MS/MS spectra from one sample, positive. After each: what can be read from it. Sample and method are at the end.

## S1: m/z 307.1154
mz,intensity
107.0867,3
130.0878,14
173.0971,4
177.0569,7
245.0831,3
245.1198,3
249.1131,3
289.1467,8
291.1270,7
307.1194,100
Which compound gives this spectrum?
No annotation. RT = 2.3 min

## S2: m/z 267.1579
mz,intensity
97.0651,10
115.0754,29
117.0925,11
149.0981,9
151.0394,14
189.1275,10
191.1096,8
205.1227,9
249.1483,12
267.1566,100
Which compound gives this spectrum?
Losses from the precursor: H2O to 249.1483. Small ions: 97.0651 C6H9O+. RT = 2.3 min

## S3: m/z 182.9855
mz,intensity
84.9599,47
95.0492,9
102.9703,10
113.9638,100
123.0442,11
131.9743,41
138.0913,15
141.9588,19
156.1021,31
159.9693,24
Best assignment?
Reads as inorganic or metal-containing ion. RT = 2.3 min

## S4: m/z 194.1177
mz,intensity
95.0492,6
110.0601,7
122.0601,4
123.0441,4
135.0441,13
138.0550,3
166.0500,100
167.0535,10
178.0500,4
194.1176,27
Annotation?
The ion is C11H16NO2+. Some main peaks are unassigned, so the spectrum may be mixed. RT = 2.3 min

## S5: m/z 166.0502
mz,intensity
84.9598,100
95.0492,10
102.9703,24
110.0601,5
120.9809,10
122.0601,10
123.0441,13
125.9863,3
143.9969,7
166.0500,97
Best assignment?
The ion is C8H8NO3+. Possibly formed in the source. Some main peaks are unassigned, so the spectrum may be mixed. RT = 2.3 min

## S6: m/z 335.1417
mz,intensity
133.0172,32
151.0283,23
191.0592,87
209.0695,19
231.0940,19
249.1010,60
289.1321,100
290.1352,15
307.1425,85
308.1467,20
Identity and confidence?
Reads as calcium adduct ion (CaC17H24N2ONa+). RT = 2.4 min

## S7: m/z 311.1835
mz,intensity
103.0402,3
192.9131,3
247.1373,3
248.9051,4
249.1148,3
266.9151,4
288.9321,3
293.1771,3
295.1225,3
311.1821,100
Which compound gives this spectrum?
No annotation. RT = 2.4 min

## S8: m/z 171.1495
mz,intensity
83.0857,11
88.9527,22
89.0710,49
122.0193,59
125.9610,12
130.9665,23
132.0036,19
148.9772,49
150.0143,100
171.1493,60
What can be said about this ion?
The ion is C9H19N2O+. This ion alone may not settle the call. Some main peaks are unassigned, so the spectrum may be mixed. RT = 2.4 min

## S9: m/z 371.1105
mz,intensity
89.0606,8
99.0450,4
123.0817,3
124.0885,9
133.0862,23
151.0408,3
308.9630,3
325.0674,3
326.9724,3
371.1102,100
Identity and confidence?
Losses from the precursor: C2H6O to 325.0674. Small ions: 133.0862 C6H13O3+, 99.0450 C5H7O2+, 89.0606 C4H9O2+. RT = 2.4 min

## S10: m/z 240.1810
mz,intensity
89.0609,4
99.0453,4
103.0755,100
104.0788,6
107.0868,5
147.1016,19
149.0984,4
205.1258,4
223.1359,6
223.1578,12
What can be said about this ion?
Likely Tetraglyme, COCCOCCOCCOCCOC (C10H22O5, [M+NH4]+). RT = 2.4 min.
Assigned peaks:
  103.0755: C5H11O2+ (piece *CCOCCOC)
  147.1016: C7H15O3+ (piece *CCOCCOCCOC)
Possible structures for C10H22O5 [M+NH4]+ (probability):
  87% Tetraglyme, COCCOCCOCCOCCOC
  13% other

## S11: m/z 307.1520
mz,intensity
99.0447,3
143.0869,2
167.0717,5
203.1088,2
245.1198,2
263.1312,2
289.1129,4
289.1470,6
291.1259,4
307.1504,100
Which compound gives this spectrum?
Tentative composition C15H24NaO5+. RT = 2.4 min

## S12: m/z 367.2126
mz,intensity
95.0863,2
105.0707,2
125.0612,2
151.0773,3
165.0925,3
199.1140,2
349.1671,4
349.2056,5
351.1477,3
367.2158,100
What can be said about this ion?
Small ions: 105.0707 C8H9+, 95.0863 C7H11+. RT = 2.4 min

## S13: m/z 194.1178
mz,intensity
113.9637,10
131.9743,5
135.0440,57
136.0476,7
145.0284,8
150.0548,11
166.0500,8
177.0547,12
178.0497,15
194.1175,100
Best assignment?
Ion C11H16NO2+, likely [M+H]+ of C11H15NO2; structure open. RT = 2.4 min.
Assigned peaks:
  135.0440: C8H7O2+
  150.0548: C8H8NO2+
  194.1175: precursor

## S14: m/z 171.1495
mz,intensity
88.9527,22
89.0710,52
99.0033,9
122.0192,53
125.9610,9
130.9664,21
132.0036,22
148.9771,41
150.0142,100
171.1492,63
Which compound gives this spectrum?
Tentative composition C9H19N2O+. This ion alone may not settle the call. Some main peaks are unassigned, so the spectrum may be mixed. RT = 2.5 min

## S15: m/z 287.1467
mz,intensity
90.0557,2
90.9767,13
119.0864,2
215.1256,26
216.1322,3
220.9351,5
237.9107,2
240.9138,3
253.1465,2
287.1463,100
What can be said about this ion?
Tentative composition C12H24NaO6+. RT = 2.5 min.
Assigned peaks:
  119.0864: C9H11+
  215.1256: C9H20NaO4+
  287.1463: precursor
Possible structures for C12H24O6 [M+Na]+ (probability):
  24% 3-[2-[2-(2-propoxyethoxy)ethoxy]ethoxy]propanoic acid, CCCOCCOCCOCCOCCC(=O)O
  3% CCCOCCOCCOCCOC(=O)C(C)O (in silico)
  73% other

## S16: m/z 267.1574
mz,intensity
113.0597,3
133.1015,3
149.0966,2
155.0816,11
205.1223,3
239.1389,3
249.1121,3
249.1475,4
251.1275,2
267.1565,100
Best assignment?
Tentative composition C13H24NaO4+. The call may need more than this one scan. RT = 2.5 min

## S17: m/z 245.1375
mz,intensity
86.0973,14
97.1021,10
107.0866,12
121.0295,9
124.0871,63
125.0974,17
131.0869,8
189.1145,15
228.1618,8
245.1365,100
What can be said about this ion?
Small ions: 97.1021 C7H13+, 86.0973 C5H12N+. RT = 2.5 min

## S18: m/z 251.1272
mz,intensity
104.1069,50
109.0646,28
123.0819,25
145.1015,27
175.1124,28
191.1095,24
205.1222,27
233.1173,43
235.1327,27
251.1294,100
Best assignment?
The ion is C14H19O4+. RT = 2.5 min

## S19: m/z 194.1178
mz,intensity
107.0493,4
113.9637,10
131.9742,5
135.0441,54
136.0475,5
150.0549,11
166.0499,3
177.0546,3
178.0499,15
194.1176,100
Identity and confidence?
Ion C11H16NO2+, likely [M+H]+ of C11H15NO2; structure open. RT = 2.5 min.
Assigned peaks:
  107.0493: C7H7O+
  135.0441: C8H7O2+
  150.0549: C8H8NO2+
  194.1176: precursor

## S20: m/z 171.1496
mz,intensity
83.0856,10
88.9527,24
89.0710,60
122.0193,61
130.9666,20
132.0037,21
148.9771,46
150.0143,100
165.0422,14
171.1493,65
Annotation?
Tentative composition C9H19N2O+. The call may need more than this one scan. Some main peaks are unassigned, so the spectrum may be mixed. RT = 2.6 min

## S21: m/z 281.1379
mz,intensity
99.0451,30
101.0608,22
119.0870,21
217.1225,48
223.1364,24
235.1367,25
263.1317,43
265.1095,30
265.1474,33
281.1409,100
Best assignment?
Losses from the precursor: CH2O2 + H2O to 217.1225. RT = 2.6 min

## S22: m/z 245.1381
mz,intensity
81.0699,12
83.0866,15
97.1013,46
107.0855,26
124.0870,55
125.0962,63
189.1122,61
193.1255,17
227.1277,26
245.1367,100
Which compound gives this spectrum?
Losses from the precursor: H2O to 227.1277. Small ions: 107.0855 C8H11+, 97.1013 C7H13+, 81.0699 C6H9+. RT = 2.6 min

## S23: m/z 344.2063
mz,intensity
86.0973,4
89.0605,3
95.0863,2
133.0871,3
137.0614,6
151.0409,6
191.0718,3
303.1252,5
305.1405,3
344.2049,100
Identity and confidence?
Tentative composition C17H30NO6+. The call may need more than this one scan. RT = 2.6 min

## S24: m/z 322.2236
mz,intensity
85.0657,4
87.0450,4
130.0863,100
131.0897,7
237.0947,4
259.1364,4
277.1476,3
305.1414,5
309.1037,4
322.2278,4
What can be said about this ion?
Tentative composition C15H32NO6+. The call may need more than this one scan. RT = 2.7 min.
Assigned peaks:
  85.0657: C5H9O+
  87.0450: C4H7O2+

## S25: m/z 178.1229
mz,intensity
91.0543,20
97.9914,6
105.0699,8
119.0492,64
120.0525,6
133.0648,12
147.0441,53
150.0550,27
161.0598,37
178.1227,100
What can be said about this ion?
The ion is C11H16NO+. RT = 2.7 min

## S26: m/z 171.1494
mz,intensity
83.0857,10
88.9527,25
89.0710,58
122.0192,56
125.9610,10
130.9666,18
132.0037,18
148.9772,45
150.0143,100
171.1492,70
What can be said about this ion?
Tentative composition C9H19N2O+. Possibly formed in the source. Some main peaks are unassigned, so the spectrum may be mixed. RT = 2.7 min

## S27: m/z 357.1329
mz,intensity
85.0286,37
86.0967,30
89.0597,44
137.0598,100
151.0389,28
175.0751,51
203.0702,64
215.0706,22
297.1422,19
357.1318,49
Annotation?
Small ions: 89.0597 C4H9O2+, 86.0967 C5H12N+, 85.0286 C4H5O2+. RT = 2.7 min

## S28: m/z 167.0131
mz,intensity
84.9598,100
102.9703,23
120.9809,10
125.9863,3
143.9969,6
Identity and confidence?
Reads as inorganic or metal-containing ion. RT = 2.7 min

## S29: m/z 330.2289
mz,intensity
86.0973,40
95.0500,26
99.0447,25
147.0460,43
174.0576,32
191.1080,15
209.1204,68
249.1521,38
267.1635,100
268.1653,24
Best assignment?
Tentative composition C17H32NO5+. Some main peaks are unassigned, so the spectrum may be mixed. RT = 2.7 min

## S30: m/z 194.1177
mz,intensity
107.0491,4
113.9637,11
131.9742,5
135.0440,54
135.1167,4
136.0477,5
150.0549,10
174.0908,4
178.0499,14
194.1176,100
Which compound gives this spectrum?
Ion C11H16NO2+, likely [M+H]+ of C11H15NO2; structure open. RT = 2.8 min.
Assigned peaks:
  107.0491: C7H7O+
  135.0440: C8H7O2+
  135.1167: C10H15+
  150.0549: C8H8NO2+
  194.1176: precursor

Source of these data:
Sample origin: Zea mays with Bacillus subtilis
Acquired on: Q-Exactive
Preparation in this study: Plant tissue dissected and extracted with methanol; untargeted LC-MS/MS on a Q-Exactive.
Material: corn plant tissue
Treatment: Bacillus subtilis inoculation
Extract: methanol
Dataset: Corn-Bacillus Interaction V
